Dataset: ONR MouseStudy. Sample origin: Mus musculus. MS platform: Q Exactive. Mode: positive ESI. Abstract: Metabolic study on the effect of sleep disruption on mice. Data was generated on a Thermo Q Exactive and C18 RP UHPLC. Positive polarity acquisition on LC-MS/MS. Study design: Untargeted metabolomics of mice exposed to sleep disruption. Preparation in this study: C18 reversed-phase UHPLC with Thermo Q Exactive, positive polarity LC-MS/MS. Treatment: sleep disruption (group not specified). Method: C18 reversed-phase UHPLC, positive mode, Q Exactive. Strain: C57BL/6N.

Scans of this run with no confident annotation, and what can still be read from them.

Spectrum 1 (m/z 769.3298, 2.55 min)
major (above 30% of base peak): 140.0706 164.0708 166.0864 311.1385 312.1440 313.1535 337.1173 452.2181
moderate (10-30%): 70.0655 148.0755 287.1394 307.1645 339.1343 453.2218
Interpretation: By mass alone: 70.0655 C4H8N+. Often a marker: 70.0655 (proline immonium); isomers are possible. No confident formula. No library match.

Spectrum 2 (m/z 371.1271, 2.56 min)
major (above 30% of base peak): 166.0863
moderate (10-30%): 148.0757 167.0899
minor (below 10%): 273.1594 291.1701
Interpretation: Tentative formulas, best first: C16H23N2O6S+ (92% of fragment height). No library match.

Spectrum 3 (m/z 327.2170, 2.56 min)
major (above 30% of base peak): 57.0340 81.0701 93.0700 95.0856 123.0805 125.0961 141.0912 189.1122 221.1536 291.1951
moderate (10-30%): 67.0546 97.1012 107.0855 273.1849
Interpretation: Precursor loses 2 H2O to 291.1951, 3 H2O to 273.1849. By mass alone: 141.0912 C8H13O2+, 107.0855 C8H11+, 97.1012 C7H13+, 95.0856 C7H11+, 93.0700 C7H9+, 81.0701 C6H9+, 67.0546 C5H7+, 57.0340 C3H5O+. No confident formula. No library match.

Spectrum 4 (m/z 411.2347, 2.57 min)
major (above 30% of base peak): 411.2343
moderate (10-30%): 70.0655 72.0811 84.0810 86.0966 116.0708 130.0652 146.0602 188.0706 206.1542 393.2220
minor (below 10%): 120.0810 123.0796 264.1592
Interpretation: By mass alone: 130.0652 C9H8N+, 120.0810 C8H10N+, 116.0708 C5H10NO2+, 86.0966 C5H12N+, 84.0810 C5H10N+, 72.0811 C4H10N+, 70.0655 C4H8N+. Often a marker: 130.0652 (indole methylene), 120.0810 (phenylalanine immonium), 86.0966 (leucine or isoleucine immonium); isomers are possible. Tentative formulas, best first: C17H35N2O9+ (88% of fragment height). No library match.

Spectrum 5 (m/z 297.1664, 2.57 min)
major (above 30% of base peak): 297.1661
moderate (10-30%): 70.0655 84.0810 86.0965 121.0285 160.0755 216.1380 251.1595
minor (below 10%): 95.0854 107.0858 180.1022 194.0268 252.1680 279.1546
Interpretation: Likely inorganic or metal-containing ion. A better scan would help confirm this.

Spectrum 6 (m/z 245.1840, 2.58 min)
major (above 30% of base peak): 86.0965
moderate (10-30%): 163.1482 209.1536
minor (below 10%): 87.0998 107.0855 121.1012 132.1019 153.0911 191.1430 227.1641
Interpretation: Tentatively Leucylleucine, CC(C)CC(N)C(=O)NC(CC(C)C)C(=O)O or a related isomer (C12H24N2O3, [M+H]+). Class: Carboxylic acids and derivatives.
Candidates for C12H24N2O3 [M+H]+, with the chance of each: Leucylleucine, CC(C)CC(N)C(=O)NC(CC(C)C)C(=O)O: 0.07; H-Leu-Ile-OH, CCC(C)C(NC(=O)C(N)CC(C)C)C(=O)O: 0.05; Isoleucylisoleucine, CCC(C)C(N)C(=O)NC(C(=O)O)C(C)CC: 0.04; none of these: 0.84
Annotated peaks: 86.0965: C5H12N+; 107.0855: C8H11+; 132.1019: C6H14NO2+; 153.0911: C9H13O2+ (loss of C3H12N2O)

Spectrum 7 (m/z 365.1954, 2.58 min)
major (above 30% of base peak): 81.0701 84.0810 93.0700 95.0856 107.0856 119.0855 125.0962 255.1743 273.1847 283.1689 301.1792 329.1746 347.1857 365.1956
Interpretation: Precursor loses H2O to 347.1857, 2 H2O to 329.1746, CH2O2 + H2O to 301.1792. By mass alone: 125.0962 C8H13O+, 119.0855 C9H11+, 107.0856 C8H11+, 95.0856 C7H11+, 93.0700 C7H9+, 84.0810 C5H10N+, 81.0701 C6H9+. Often a marker: 84.0810 (lysine or pipecolate immonium); isomers are possible. No confident formula. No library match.

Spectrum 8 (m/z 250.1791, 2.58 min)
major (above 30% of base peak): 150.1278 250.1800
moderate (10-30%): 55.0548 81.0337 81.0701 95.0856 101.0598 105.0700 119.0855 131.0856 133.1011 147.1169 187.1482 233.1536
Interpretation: Best ion formula, uncertain: C15H24NO2+.
Annotated peaks: 55.0548: C4H7+; 81.0337: C5H5O+; 81.0701: C6H9+; 95.0856: C7H11+; 101.0598: C5H9O2+; 105.0700: C8H9+; 119.0855: C9H11+; 131.0856: C10H11+; 147.1169: C11H15+; 150.1278: C10H16N+; 187.1482: C14H19+ (loss of CH5NO2); 233.1536: C15H21O2+ (loss of NH3); 250.1800: precursor

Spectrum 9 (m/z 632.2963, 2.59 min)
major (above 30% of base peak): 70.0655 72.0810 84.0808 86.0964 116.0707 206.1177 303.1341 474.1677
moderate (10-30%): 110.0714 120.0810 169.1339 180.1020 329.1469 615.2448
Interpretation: By mass alone: 169.1339 C9H17N2O+, 120.0810 C8H10N+, 116.0707 C5H10NO2+, 86.0964 C5H12N+, 84.0808 C5H10N+, 72.0810 C4H10N+, 70.0655 C4H8N+. Often a marker: 120.0810 (phenylalanine immonium), 86.0964 (leucine or isoleucine immonium), 84.0808 (lysine or pipecolate immonium); isomers are possible. No confident formula. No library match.

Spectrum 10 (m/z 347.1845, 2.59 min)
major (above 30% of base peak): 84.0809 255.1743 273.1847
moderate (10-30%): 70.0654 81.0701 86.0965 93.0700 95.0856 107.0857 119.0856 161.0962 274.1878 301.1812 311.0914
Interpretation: Precursor loses C2H2O3 to 273.1847. By mass alone: 119.0856 C9H11+, 107.0857 C8H11+, 95.0856 C7H11+, 93.0700 C7H9+, 86.0965 C5H12N+, 84.0809 C5H10N+, 81.0701 C6H9+, 70.0654 C4H8N+. Often a marker: 86.0965 (leucine or isoleucine immonium), 84.0809 (lysine or pipecolate immonium), 70.0654 (proline immonium); isomers are possible. No confident formula. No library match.

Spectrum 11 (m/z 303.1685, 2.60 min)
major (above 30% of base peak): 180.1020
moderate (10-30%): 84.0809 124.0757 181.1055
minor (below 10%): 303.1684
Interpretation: Best ion formula, uncertain: C17H23N2O3+.
Annotated peaks: 84.0809: C5H10N+; 124.0757: C7H10NO+; 180.1020: C10H14NO2+; 303.1684: precursor

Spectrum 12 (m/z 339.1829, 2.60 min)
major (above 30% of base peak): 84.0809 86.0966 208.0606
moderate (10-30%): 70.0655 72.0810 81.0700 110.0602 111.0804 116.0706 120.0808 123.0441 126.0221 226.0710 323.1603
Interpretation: By mass alone: 120.0808 C8H10N+, 116.0706 C5H10NO2+, 110.0602 C6H8NO+, 86.0966 C5H12N+, 84.0809 C5H10N+, 81.0700 C6H9+, 72.0810 C4H10N+, 70.0655 C4H8N+. Often a marker: 120.0808 (phenylalanine immonium), 86.0966 (leucine or isoleucine immonium), 84.0809 (lysine or pipecolate immonium); isomers are possible. No confident formula. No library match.

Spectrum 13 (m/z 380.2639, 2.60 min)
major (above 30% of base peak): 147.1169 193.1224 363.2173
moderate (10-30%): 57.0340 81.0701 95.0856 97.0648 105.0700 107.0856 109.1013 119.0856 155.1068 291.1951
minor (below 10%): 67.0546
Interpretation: C18H38NO7+; most likely C18H34O7 as [M+NH4]+. No structure assigned. A better scan would help confirm this.
Annotated peaks: 57.0340: C3H5O+; 67.0546: C5H7+; 81.0701: C6H9+; 95.0856: C7H11+; 97.0648: C6H9O+; 105.0700: C8H9+; 107.0856: C8H11+; 109.1013: C8H13+; 119.0856: C9H11+; 147.1169: C11H15+; 155.1068: C9H15O2+; 193.1224: C12H17O2+; 291.1951: C18H27O3+ (loss of H11NO4)

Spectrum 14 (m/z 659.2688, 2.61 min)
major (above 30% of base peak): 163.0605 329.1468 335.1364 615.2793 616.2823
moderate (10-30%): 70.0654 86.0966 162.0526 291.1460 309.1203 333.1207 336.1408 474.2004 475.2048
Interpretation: Best ion formula, uncertain: C33H40N4NaO9+.
Annotated peaks: 70.0654: C4H8N+; 86.0966: C5H12N+; 162.0526: C7H9NNaO2+; 615.2793: C32H40N4NaO7+ (loss of CO2)

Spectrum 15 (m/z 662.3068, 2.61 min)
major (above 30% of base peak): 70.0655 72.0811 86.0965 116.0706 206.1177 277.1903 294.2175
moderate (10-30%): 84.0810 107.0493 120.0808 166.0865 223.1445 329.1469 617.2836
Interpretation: Precursor loses CH3NO to 617.2836. By mass alone: 120.0808 C8H10N+, 116.0706 C5H10NO2+, 107.0493 C7H7O+, 86.0965 C5H12N+, 84.0810 C5H10N+, 72.0811 C4H10N+, 70.0655 C4H8N+. Often a marker: 86.0965 (leucine or isoleucine immonium), 84.0810 (lysine or pipecolate immonium), 70.0655 (proline immonium); isomers are possible. Tentative formulas, best first: C36H44N3O9+ (100% of fragment height). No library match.

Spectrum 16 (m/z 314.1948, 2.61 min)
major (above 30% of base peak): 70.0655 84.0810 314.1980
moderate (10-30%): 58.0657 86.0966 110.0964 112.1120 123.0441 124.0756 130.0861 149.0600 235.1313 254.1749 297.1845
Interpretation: Precursor loses C2H4O2 to 254.1749. Tentative formulas, best first: C16H28NO5+ (78% of fragment height). Top candidate: [M+H]+ of C16H27NO5. If C16H28NO5+: fragment formulas: 254.1749 C14H24NO3+, 149.0600 C9H9O2+, 130.0861 C6H12NO2+, 124.0756 C7H10NO+, 123.0441 C7H7O2+, 112.1120 C7H14N+, 110.0964 C7H12N+, 86.0966 C5H12N+, 84.0810 C5H10N+, 70.0655 C4H8N+, 58.0657 C3H8N+. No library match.

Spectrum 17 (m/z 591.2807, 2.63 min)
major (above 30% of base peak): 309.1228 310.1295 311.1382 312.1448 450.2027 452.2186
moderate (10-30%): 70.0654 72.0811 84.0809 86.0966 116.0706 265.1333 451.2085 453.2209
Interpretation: By mass alone: 116.0706 C5H10NO2+, 86.0966 C5H12N+, 84.0809 C5H10N+, 72.0811 C4H10N+, 70.0654 C4H8N+. Often a marker: 86.0966 (leucine or isoleucine immonium), 84.0809 (lysine or pipecolate immonium), 70.0654 (proline immonium); isomers are possible. No confident formula. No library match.

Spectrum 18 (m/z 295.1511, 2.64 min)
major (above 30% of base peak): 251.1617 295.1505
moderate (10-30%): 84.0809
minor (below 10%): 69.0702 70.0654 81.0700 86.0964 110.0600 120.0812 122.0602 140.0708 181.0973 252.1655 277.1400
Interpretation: Precursor loses CO2 to 251.1617. Tentative formulas, best first: C11H23N2O7+ (94% of fragment height). Top candidate: [M+H]+ of C11H22N2O7. If C11H23N2O7+: peaks explained: 277.1400 C11H21N2O6+, 251.1617 C10H23N2O5+, 181.0973 C9H13N2O2+, 140.0708 C7H10NO2+, 122.0602 C7H8NO+, 120.0812 C8H10N+, 110.0600 C6H8NO+, 86.0964 C5H12N+, 84.0809 C5H10N+, 81.0700 C6H9+, 70.0654 C4H8N+, 69.0702 C5H9+. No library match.

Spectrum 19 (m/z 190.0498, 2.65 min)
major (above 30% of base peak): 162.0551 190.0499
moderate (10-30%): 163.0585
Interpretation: Likely Kynurenic acid, O=C(O)c1cc(=O)c2ccccc2[nH]1 (C10H7NO3, [M+H]+).
Candidates for C10H7NO3 [M+H]+, with the chance of each: Kynurenic acid, O=C(O)c1cc(=O)c2ccccc2[nH]1: 0.79; 8-hydroxy-2-quinolinecarboxylic acid, O=C(O)c1ccc2cccc(O)c2n1: 0.05; none of these: 0.16
Annotated peaks: 162.0551: C9H8NO2+ (loss of CO); 190.0499: precursor

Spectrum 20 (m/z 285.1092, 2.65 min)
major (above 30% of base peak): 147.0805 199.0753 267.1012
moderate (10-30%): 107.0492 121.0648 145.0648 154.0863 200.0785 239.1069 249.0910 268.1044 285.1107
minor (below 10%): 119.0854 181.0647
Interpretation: Best ion formula, uncertain: C15H18NaO4+. This ion alone may not settle the call.
Annotated peaks: 107.0492: C7H7O+; 119.0854: C9H11+; 121.0648: C8H9O+; 145.0648: C10H9O+; 147.0805: C10H11O+; 181.0647: C13H9O+; 199.0753: C13H11O2+ (loss of C2H7NaO2); 285.1107: precursor

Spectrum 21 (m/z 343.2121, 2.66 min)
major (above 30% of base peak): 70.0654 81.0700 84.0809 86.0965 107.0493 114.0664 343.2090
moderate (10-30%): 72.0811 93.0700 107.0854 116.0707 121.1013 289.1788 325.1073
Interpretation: By mass alone: 116.0707 C5H10NO2+, 107.0854 C8H11+, 93.0700 C7H9+, 86.0965 C5H12N+, 84.0809 C5H10N+, 81.0700 C6H9+, 72.0811 C4H10N+, 70.0654 C4H8N+. Often a marker: 86.0965 (leucine or isoleucine immonium), 84.0809 (lysine or pipecolate immonium), 70.0654 (proline immonium); isomers are possible. Tentative formulas, best first: C19H27N4O2+ (91% of fragment height). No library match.

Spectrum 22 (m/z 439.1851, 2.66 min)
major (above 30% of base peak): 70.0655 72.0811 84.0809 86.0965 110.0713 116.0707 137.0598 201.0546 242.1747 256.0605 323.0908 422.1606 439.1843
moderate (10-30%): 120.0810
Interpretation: C24H27N2O6+; most likely C24H26N2O6 as [M+H]+. No structure assigned. A better scan would help confirm this.
Annotated peaks: 70.0655: C4H8N+; 72.0811: C4H10N+; 84.0809: C5H10N+; 86.0965: C5H12N+; 116.0707: C5H10NO2+; 120.0810: C8H10N+; 137.0598: C8H9O2+; 201.0546: C12H9O3+; 256.0605: C14H10NO4+; 323.0908: C19H15O5+; 422.1606: C24H24NO6+ (loss of NH3); 439.1843: precursor

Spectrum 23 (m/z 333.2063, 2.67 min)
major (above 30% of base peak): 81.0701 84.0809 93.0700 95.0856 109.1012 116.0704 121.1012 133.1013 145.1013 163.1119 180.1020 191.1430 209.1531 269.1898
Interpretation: Precursor loses CH2O2 + H2O to 269.1898. By mass alone: 145.1013 C11H13+, 116.0704 C5H10NO2+, 109.1012 C8H13+, 95.0856 C7H11+, 93.0700 C7H9+, 84.0809 C5H10N+, 81.0701 C6H9+. Often a marker: 84.0809 (lysine or pipecolate immonium); isomers are possible. No confident formula. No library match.

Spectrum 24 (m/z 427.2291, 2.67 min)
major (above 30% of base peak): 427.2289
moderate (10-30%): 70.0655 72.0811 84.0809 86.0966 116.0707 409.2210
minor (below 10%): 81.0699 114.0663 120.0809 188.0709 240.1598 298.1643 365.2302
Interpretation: By mass alone: 120.0809 C8H10N+, 116.0707 C5H10NO2+, 86.0966 C5H12N+, 84.0809 C5H10N+, 81.0699 C6H9+, 72.0811 C4H10N+, 70.0655 C4H8N+. Often a marker: 120.0809 (phenylalanine immonium), 86.0966 (leucine or isoleucine immonium), 84.0809 (lysine or pipecolate immonium); isomers are possible. No confident formula. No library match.

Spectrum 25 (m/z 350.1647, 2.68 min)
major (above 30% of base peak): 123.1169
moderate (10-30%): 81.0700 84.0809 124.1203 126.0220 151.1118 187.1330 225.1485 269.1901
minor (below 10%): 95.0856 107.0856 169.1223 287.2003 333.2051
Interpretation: By mass alone: 123.1169 C9H15+, 107.0856 C8H11+, 95.0856 C7H11+, 84.0809 C5H10N+, 81.0700 C6H9+. Often a marker: 84.0809 (lysine or pipecolate immonium); isomers are possible. No confident formula. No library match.

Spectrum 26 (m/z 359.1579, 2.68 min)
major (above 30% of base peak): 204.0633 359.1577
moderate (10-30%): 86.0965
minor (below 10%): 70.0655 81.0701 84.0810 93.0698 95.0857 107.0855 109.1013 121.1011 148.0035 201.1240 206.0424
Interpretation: C17H24N2NaO5+; most likely C17H24N2O5 as [M+Na]+. No structure assigned. A better scan would help confirm this.
Annotated peaks: 70.0655: C4H8N+; 81.0701: C6H9+; 84.0810: C5H10N+; 86.0965: C5H12N+; 93.0698: C7H9+; 95.0857: C7H11+; 107.0855: C8H11+; 109.1013: C8H13+; 204.0633: C9H11NNaO3+; 206.0424: C8H9NNaO4+; 359.1577: precursor

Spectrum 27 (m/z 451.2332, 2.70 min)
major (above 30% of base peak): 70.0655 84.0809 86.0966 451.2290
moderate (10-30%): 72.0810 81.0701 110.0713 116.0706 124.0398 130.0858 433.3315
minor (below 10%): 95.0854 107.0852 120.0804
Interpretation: By mass alone: 124.0398 C6H6NO2+, 120.0804 C8H10N+, 116.0706 C5H10NO2+, 107.0852 C8H11+, 95.0854 C7H11+, 86.0966 C5H12N+, 84.0809 C5H10N+, 81.0701 C6H9+, 72.0810 C4H10N+, 70.0655 C4H8N+. Often a marker: 120.0804 (phenylalanine immonium), 86.0966 (leucine or isoleucine immonium), 84.0809 (lysine or pipecolate immonium); isomers are possible. Tentative formulas, best first: C25H31N4O4+ (95% of fragment height). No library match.

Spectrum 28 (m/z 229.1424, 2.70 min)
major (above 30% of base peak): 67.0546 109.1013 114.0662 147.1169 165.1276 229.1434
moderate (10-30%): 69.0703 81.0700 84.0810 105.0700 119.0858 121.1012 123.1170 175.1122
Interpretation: Precursor loses CH2O2 + H2O to 165.1276. By mass alone: 165.1276 C11H17O+, 123.1170 C9H15+, 109.1013 C8H13+, 84.0810 C5H10N+, 81.0700 C6H9+, 69.0703 C5H9+, 67.0546 C5H7+. Often a marker: 84.0810 (lysine or pipecolate immonium); isomers are possible. No confident formula. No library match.

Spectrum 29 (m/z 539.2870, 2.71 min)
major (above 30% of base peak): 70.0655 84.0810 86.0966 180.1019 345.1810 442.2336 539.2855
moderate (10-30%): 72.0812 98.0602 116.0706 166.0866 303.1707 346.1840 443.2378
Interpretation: By mass alone: 116.0706 C5H10NO2+, 86.0966 C5H12N+, 84.0810 C5H10N+, 72.0812 C4H10N+, 70.0655 C4H8N+. Often a marker: 86.0966 (leucine or isoleucine immonium), 84.0810 (lysine or pipecolate immonium), 70.0655 (proline immonium); isomers are possible. No confident formula. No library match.
